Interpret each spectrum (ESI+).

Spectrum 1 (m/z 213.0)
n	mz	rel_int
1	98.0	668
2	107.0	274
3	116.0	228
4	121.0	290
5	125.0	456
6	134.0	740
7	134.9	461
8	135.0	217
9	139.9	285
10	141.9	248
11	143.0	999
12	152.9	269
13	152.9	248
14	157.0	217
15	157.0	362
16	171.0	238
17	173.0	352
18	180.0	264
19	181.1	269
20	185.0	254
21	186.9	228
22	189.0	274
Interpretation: Reads as inorganic or metal-containing ion. Observed at 2.0 min.

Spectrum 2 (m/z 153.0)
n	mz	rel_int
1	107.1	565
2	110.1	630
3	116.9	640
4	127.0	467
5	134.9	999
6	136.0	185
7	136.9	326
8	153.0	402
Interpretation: Reads as inorganic or metal-containing ion. Observed at 2.4 min.

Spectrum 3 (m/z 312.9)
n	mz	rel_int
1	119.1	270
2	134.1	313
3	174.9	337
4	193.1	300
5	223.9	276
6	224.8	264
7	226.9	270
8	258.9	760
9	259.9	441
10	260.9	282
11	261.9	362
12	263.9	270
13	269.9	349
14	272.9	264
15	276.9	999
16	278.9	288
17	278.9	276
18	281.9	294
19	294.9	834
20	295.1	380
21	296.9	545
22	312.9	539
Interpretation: Reads as inorganic or metal-containing ion. Observed at 2.5 min.

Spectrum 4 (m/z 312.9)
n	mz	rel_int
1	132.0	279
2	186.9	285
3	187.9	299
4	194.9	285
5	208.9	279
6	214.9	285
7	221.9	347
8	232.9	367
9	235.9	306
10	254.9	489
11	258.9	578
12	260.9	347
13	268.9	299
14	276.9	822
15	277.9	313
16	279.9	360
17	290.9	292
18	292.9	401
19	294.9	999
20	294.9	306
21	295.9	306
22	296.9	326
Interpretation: Reads as inorganic or metal-containing ion. Observed at 2.6 min.

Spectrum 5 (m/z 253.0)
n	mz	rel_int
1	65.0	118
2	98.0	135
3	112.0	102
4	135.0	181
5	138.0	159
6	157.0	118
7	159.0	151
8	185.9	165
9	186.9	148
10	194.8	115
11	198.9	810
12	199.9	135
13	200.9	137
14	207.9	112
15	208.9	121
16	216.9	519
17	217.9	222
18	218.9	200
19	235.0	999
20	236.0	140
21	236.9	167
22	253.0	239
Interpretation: Reads as inorganic or metal-containing ion. Observed at 2.6 min.

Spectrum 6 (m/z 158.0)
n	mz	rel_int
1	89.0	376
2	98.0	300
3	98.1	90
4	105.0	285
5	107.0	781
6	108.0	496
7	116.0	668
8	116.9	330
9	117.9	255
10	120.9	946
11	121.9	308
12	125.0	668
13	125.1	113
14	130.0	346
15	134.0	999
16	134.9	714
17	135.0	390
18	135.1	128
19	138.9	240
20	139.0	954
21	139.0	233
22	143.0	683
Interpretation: Reads as inorganic or metal-containing ion. Observed at 2.6 min.

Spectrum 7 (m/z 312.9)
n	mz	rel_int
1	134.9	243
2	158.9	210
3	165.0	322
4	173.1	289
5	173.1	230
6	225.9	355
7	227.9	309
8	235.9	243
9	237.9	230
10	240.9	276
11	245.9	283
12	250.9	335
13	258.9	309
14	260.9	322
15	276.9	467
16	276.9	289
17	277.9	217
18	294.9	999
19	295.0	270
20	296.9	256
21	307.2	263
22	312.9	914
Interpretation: Reads as inorganic or metal-containing ion. Observed at 2.7 min.

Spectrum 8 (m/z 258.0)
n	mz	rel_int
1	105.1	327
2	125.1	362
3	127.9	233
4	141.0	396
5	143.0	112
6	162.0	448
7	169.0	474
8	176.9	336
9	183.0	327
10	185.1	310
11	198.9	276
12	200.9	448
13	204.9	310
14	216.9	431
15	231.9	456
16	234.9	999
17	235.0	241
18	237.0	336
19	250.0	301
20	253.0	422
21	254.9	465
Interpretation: Reads as inorganic or metal-containing ion. Observed at 2.7 min.

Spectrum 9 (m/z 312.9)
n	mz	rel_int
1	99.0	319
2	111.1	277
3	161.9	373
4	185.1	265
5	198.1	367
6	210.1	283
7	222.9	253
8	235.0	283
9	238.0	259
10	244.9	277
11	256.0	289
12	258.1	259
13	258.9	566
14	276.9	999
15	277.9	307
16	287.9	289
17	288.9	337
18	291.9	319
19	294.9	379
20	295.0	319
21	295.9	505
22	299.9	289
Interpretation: Reads as inorganic or metal-containing ion. Observed at 2.9 min.

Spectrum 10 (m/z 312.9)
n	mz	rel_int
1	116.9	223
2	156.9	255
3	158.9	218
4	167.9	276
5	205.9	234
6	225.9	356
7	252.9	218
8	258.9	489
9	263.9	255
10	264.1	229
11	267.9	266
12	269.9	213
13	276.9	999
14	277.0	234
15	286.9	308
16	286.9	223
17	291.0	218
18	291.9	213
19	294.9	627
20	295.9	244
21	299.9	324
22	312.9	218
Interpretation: Reads as inorganic or metal-containing ion. Observed at 3.1 min.

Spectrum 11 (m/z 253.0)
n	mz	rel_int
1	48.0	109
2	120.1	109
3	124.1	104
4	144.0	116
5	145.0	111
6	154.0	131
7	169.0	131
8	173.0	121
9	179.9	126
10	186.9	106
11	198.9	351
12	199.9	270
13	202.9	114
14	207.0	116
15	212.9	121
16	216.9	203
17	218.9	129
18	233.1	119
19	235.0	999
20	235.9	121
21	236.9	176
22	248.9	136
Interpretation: Reads as inorganic or metal-containing ion. Observed at 3.3 min.

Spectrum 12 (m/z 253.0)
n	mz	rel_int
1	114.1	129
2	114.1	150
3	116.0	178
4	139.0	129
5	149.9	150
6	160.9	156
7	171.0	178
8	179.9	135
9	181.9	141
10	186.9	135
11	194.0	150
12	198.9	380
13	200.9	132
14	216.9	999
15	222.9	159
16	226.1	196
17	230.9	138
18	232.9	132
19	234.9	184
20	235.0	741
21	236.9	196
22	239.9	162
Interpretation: Reads as inorganic or metal-containing ion. Observed at 3.4 min.

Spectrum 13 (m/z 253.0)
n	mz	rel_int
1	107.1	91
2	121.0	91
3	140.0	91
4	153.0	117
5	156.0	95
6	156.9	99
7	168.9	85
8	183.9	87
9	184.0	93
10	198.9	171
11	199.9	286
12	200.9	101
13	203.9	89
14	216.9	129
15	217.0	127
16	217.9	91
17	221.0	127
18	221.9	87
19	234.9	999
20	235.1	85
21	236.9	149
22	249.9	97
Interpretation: Reads as inorganic or metal-containing ion. Observed at 3.5 min.

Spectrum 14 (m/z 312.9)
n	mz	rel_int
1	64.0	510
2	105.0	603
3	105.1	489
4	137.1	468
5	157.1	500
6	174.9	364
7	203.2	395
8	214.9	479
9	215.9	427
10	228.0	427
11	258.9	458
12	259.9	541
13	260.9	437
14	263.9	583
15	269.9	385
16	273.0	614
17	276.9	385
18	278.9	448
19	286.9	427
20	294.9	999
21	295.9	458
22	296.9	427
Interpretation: Reads as inorganic or metal-containing ion. Observed at 4.0 min.

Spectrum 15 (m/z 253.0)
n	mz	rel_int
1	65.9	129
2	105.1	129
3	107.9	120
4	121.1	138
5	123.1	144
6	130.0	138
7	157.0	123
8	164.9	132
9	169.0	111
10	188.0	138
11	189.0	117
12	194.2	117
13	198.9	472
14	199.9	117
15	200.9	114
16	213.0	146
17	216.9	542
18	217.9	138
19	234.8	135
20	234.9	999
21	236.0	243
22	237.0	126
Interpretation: Reads as inorganic or metal-containing ion. Observed at 4.0 min.

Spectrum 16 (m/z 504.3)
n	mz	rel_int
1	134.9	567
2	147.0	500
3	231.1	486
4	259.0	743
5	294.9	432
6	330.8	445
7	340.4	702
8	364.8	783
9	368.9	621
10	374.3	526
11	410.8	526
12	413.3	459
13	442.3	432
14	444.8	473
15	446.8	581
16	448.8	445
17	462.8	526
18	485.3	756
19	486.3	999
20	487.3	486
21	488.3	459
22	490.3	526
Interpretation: Best ion formula, uncertain: C26H43KNO6+. This ion alone may not settle the call. Observed at 4.4 min.

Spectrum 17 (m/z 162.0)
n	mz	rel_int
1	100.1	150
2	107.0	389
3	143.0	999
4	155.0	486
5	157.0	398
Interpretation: Reads as inorganic or metal-containing ion. Observed at 4.4 min.

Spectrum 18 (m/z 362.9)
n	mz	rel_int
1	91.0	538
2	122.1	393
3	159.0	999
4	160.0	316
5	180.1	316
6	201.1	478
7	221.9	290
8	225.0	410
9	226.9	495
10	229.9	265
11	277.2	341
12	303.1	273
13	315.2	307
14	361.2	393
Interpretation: Reads as inorganic or metal-containing ion. This scan alone may not settle the call. Observed at 12.5 min.

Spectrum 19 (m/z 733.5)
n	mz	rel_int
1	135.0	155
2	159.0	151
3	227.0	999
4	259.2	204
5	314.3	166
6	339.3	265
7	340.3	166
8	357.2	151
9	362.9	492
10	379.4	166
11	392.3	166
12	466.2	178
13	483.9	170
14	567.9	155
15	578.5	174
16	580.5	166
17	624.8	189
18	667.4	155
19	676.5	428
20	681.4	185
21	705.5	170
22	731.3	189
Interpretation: Best ion formula, uncertain: C40H78O9P+. Observed at 12.5 min.

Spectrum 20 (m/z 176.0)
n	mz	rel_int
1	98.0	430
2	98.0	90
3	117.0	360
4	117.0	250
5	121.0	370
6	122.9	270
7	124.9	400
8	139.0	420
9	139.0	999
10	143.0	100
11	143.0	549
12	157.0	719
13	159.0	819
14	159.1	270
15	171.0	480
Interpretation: Reads as inorganic or metal-containing ion. Observed at 13.6 min.

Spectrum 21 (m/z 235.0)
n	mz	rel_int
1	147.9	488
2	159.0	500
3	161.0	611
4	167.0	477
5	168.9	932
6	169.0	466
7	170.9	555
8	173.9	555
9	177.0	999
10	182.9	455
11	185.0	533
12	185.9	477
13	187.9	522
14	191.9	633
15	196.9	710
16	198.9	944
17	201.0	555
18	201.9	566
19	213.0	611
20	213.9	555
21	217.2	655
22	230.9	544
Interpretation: Reads as inorganic or metal-containing ion. Observed at 13.6 min.

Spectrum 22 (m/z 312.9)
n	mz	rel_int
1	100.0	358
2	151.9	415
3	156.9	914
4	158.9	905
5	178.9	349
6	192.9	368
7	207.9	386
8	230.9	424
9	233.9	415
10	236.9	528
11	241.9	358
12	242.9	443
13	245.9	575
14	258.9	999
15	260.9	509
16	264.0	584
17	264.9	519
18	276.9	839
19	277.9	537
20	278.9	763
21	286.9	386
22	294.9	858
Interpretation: Reads as inorganic or metal-containing ion. Observed at 13.7 min.

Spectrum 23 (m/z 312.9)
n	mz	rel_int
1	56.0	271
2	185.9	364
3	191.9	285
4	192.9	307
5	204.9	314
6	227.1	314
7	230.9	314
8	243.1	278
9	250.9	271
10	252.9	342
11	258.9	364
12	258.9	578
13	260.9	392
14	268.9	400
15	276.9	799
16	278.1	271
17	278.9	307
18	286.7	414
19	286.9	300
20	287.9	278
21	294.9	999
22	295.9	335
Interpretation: Reads as inorganic or metal-containing ion. Observed at 13.7 min.

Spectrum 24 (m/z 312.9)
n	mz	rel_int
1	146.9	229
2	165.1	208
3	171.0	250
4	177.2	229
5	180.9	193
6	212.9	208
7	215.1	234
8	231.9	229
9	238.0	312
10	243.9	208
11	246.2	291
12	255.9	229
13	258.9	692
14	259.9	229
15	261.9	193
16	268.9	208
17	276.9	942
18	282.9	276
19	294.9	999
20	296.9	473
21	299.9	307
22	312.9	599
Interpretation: Reads as inorganic or metal-containing ion. Observed at 13.9 min.

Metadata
Study organism: Bryozoan and Tunicates
Acquired on: maXis
Study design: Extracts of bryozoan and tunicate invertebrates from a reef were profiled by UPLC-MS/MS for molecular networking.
Preparation in this study: Invertebrate extracts analysed by UPLC-MS/MS on a maXis instrument.
Method: UPLC-MS/MS, maXis
Material: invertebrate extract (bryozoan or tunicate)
Title: Moorea Reef Invertebrate Interactions UPLC MS/MS
MassIVE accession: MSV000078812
